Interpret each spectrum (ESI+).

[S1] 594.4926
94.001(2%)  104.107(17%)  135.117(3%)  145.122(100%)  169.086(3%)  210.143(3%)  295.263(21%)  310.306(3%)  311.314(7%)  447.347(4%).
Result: Tentative formulas, best first: C32H68NO8+ 0.77. Under C32H68NO8+: peaks explained: 295.263 C19H35O2+, 145.122 C8H17O2+. tR 6.6 min.

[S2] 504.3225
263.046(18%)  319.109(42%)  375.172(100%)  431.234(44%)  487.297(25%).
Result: [M+NH4]+ of C29H43O4P; best candidate, uncertain: CC(C)(C)c1cc2c(c(C(C)(C)C)c1)OP(=O)(O)Oc1c(cc(C(C)(C)C)cc1C(C)(C)C)C2. Confidence 0.63. tR 6.6 min.
Candidates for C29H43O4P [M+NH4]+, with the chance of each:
CC(C)(C)c1cc2c(c(C(C)(C)C)c1)OP(=O)(O)Oc1c(cc(C(C)(C)C)cc1C(C)(C)C)C2, p=0.63
something else, p=0.37
Assigned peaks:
487.297 C29H44O4P+ loss of NH3
431.234 C25H36O4P+ loss of C4H11N
375.172 C21H28O4P+
319.109 C17H20O4P+
263.046 C13H12O4P+

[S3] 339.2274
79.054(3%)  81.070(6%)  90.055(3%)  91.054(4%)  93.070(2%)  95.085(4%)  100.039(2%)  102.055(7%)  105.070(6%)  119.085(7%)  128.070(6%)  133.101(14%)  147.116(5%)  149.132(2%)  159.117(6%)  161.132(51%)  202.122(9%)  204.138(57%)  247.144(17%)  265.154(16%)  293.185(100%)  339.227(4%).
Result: Ion C18H31N2O4+, likely [M+H]+ of C18H30N2O4; structure open. Confidence 0.72. tR 6.6 min.
Assigned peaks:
339.227 C18H31N2O4+ (precursor)
293.185 C16H25N2O3+ loss of C2H6O
265.154 C14H21N2O3+ loss of C4H10O
204.138 C13H18NO+
161.132 C12H17+
159.117 C12H15+
147.116 C11H15+
133.101 C10H13+
128.070 C6H10NO2+
119.085 C9H11+
105.070 C8H9+
102.055 C4H8NO2+
91.054 C7H7+
81.070 C6H9+

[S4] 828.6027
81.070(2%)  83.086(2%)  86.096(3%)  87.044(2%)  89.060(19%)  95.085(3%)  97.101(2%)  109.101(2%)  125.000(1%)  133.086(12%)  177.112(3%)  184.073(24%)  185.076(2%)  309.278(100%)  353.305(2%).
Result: [M+NH4]+ of C42H82O14; a weak lead is CCCCCCCCC=CCCCCCCCC(=O)OCCOCCOCCOCCOCCOCCOCCOCCOCCOCCOCCOCCO or something close to it. Confidence 0.66. tR 6.7 min.
Candidates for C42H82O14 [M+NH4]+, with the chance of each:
CCCCCCCCC=CCCCCCCCC(=O)OCCOCCOCCOCCOCCOCCOCCOCCOCCOCCOCCOCCO, p=0.66
something else, p=0.34
Assigned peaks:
309.278 C20H37O2+
184.073 C9H12O4+•
133.086 C6H13O3+
89.060 C4H9O2+

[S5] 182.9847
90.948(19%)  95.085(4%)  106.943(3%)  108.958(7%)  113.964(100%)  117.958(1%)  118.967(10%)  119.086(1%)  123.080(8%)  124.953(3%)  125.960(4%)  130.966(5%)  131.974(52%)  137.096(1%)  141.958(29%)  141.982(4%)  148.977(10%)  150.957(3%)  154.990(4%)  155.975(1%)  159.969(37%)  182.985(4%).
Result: Reads as inorganic or metal-containing ion. Confidence 0.80. tR 6.7 min.

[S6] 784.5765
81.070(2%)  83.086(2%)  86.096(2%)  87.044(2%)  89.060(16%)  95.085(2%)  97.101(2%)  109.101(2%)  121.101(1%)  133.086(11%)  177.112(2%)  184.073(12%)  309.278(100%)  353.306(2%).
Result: Ion C40H82NO13+, likely [M+NH4]+ of C40H78O13; structure open. This scan alone may not settle the call. Confidence 0.87. tR 6.7 min.
Candidates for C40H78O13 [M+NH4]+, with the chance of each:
CCCCCCCCC=CCCCCCCCC(=O)OCCOCCOCCOCCOCCOCCOCCOCCOCCOCCOCCO (in silico), p=0.16
something else, p=0.84
Assigned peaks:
309.278 C20H37O2+
184.073 C9H12O4+•
133.086 C6H13O3+
89.060 C4H9O2+

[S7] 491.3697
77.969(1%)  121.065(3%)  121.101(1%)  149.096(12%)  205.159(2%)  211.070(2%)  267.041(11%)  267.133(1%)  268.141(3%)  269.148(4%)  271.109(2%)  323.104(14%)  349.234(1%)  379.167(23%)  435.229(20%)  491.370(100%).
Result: Tentative composition C28H52NaO5+. This scan alone may not settle the call. tR 6.7 min.

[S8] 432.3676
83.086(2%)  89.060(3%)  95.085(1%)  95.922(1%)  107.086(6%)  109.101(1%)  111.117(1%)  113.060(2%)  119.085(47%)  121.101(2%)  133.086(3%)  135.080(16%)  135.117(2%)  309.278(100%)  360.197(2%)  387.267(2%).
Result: Ion C24H50NO5+, likely [M+NH4]+ of C24H46O5; structure open. Much of the strong signal is not assigned to this ion. tR 6.8 min.

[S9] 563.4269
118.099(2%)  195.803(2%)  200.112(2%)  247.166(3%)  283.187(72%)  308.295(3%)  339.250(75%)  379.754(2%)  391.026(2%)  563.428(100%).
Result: Tentative composition C32H60NaO6+. Confidence 0.67. tR 6.9 min.
Assigned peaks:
563.428 C32H60NaO6+ (precursor)
339.250 C18H36NaO4+
283.187 C14H28NaO4+
247.166 C14H24NaO2+

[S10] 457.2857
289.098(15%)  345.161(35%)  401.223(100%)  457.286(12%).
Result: Ion C28H42O3P+, likely [M+H]+ of C28H41O3P; structure open. Confidence 0.71. tR 7.0 min.
Candidates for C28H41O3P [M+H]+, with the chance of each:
CC(C)(C)c1cc(C(C)(C)C)c2op(O)oc3c(C(C)(C)C)cc(C(C)(C)C)cc3c2c1, p=0.27
something else, p=0.73
Assigned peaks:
457.286 C28H42O3P+ (precursor)
401.223 C24H34O3P+ loss of C4H8
345.161 C20H26O3P+
289.098 C16H18O3P+

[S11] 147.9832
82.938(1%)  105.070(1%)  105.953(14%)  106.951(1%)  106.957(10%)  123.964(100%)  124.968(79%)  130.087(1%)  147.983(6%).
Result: Reads as inorganic or metal-containing ion. Confidence 0.80. tR 7.1 min.

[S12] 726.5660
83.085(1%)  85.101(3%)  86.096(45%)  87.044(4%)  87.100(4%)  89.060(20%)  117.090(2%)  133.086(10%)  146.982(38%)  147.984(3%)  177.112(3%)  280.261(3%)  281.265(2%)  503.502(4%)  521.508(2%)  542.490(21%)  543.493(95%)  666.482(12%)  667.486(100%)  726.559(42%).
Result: By mass alone: 89.060 C4H9O2+, 86.096 C5H12N+. tR 7.1 min.

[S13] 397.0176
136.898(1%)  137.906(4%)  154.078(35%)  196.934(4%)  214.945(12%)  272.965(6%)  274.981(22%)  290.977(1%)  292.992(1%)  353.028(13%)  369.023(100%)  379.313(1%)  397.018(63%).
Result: Losses from the precursor: CO to 369.023, CO2 to 353.028. Tentative formulas, best first: C16H15BrFN2O4+ 0.09. tR 7.2 min.

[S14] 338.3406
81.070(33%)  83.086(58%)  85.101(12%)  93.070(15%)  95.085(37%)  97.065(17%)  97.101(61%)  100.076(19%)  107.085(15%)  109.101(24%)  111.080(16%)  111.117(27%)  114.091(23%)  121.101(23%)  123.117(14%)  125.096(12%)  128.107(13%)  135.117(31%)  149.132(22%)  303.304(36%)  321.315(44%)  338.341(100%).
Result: Ion C22H44NO+, likely [M+H]+ of C22H43NO; structure open. Likely class: Fatty Acyls. Confidence 0.98. tR 7.3 min.
Assigned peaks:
338.341 C22H44NO+ (precursor)
321.315 C22H41O+ loss of NH3
303.304 C22H39+ loss of H2O + NH3
149.132 C11H17+
135.117 C10H15+
128.107 C7H14NO+
125.096 C8H13O+
123.117 C9H15+
121.101 C9H13+
114.091 C6H12NO+
111.117 C8H15+
111.080 C7H11O+
109.101 C8H13+
107.085 C8H11+
100.076 C5H10NO+
97.101 C7H13+
97.065 C6H9O+
95.085 C7H11+
93.070 C7H9+
85.101 C6H13+
83.086 C6H11+
81.070 C6H9+

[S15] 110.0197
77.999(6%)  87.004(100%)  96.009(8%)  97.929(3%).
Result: Reads as magnesium adduct ion (MgC2H4N3O+). This scan alone may not settle the call. Confidence 0.90. tR 7.3 min.

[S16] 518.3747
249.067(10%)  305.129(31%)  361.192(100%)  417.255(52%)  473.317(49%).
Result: Losses from the precursor: C2H7N to 473.317. Tentative formulas, best first: C31H53NO3P+ 0.22. tR 7.3 min.

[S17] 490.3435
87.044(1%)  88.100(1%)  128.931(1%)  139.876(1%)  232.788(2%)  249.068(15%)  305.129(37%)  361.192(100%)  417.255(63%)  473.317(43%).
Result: Tentative composition C29H49NO3P+. Likely class: Benzene and substituted derivatives. Confidence 0.78. tR 7.3 min.
Candidates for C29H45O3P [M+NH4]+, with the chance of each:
bis(2,4-ditert-butylphenyl) methyl phosphite, COP(Oc1ccc(C(C)(C)C)cc1C(C)(C)C)Oc1ccc(C(C)(C)C)cc1C(C)(C)C, p=0.30
CC(C)(C)c1ccc(OP(C)(=O)Oc2ccc(C(C)(C)C)cc2C(C)(C)C)c(C(C)(C)C)c1, p=0.11
something else, p=0.59
Assigned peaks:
473.317 C29H46O3P+ loss of NH3
417.255 C25H38O3P+ loss of C4H11N
361.192 C21H30O3P+
305.129 C17H22O3P+
249.068 C13H14O3P+

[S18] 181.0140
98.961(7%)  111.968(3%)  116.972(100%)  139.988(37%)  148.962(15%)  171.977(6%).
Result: Reads as inorganic or metal-containing ion. Confidence 0.80. tR 7.7 min.

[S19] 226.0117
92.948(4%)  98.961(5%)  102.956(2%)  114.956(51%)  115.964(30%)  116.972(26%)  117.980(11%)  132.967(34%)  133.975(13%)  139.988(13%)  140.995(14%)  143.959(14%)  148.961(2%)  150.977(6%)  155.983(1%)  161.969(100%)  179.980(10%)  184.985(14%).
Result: Reads as inorganic or metal-containing ion. Confidence 0.80. tR 7.7 min.

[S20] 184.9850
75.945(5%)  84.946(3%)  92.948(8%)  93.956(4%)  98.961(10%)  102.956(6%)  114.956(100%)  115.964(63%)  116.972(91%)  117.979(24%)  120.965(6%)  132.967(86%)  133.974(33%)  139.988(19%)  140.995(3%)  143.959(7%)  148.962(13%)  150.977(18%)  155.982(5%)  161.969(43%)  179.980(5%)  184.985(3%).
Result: Reads as inorganic or metal-containing ion. Confidence 0.80. tR 7.7 min.

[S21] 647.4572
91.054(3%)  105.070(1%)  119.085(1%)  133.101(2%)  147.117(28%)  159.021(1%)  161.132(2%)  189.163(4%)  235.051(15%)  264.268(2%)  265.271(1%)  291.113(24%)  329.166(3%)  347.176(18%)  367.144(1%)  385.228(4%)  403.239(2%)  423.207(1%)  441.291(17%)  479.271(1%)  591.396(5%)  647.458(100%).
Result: [M+H]+ of C42H63O3P; best candidate, uncertain: Irgafos 168, CC(C)(C)c1ccc(OP(Oc2ccc(C(C)(C)C)cc2C(C)(C)C)Oc2ccc(C(C)(C)C)cc2C(C)(C)C)c(C(C)(C)C)c1. Confidence 0.62. tR 7.7 min.
Candidates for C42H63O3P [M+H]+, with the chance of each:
Irgafos 168, CC(C)(C)c1ccc(OP(Oc2ccc(C(C)(C)C)cc2C(C)(C)C)Oc2ccc(C(C)(C)C)cc2C(C)(C)C)c(C(C)(C)C)c1, p=0.62
tris(3,5-ditert-butylphenyl) phosphite, CC(C)(C)c1cc(OP(Oc2cc(C(C)(C)C)cc(C(C)(C)C)c2)Oc2cc(C(C)(C)C)cc(C(C)(C)C)c2)cc(C(C)(C)C)c1, p=0.04
something else, p=0.34
Assigned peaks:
647.458 C42H64O3P+ (precursor)
591.396 C38H56O3P+ loss of C4H8
423.207 C26H32O3P+
403.239 C24H36O3P+
367.144 C22H24O3P+
347.176 C20H28O3P+
291.113 C16H20O3P+
235.051 C12H12O3P+
189.163 C14H21+
161.132 C12H17+
147.117 C11H15+
133.101 C10H13+
119.085 C9H11+
105.070 C8H9+
91.054 C7H7+

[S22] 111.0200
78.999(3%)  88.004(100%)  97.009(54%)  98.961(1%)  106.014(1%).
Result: Tentative composition C2H8O3P+. This scan alone may not settle the call. Much of the strong signal is not assigned to this ion. tR 7.8 min.

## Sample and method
Sample origin: Homo sapiens
MS platform: Q Exactive
Clinical group: no disease reported
Material: tooth powder
Extract: methanol-water (1:1)
Method: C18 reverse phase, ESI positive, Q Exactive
Study: phase2 1000 teeth
Keywords: Teeth, Stains
MassIVE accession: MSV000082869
